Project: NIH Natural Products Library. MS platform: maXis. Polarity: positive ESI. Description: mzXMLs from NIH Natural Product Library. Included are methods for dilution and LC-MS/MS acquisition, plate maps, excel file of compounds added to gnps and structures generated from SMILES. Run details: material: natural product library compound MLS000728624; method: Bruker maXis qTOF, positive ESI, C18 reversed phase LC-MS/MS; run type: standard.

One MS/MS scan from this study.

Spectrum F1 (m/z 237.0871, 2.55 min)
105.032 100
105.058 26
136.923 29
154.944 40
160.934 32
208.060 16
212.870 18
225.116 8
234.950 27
Tentative composition C11H13N2O4+. Some main peaks are unassigned, so the spectrum may be mixed.
